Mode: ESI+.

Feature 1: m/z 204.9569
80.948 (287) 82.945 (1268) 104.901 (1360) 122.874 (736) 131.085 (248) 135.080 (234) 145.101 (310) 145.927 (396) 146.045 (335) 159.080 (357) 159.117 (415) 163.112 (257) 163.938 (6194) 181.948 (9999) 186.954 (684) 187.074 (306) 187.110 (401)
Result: Likely inorganic or metal-containing ion. A better scan would help confirm this. Eluted at 0.6 min.

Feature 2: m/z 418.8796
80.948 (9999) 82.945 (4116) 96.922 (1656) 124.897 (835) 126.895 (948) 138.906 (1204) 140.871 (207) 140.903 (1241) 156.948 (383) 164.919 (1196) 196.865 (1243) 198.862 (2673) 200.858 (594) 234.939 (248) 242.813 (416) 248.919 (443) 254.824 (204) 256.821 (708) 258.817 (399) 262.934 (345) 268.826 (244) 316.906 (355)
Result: Likely inorganic or metal-containing ion. Eluted at 0.6 min.

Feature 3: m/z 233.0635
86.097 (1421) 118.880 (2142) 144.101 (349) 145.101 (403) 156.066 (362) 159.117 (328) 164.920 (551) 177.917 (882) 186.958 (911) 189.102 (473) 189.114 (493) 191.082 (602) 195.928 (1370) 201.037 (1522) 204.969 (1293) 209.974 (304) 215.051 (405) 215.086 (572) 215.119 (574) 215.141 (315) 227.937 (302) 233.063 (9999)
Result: Losses from the precursor: CH4O to 201.037. Low-mass fragments fit 156.066 C7H10NO3+, 145.101 C11H13+. Eluted at 0.7 min.

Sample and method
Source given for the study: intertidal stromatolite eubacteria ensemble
Mass spectrometer: Q Exactive
Study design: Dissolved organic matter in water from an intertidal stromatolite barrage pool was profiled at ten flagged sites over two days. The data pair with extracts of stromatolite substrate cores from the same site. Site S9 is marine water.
Extract: methanol (100%)
Setting: stromatolite barrage pool
Material: pool water (dissolved organic matter)
Site: S1
Method: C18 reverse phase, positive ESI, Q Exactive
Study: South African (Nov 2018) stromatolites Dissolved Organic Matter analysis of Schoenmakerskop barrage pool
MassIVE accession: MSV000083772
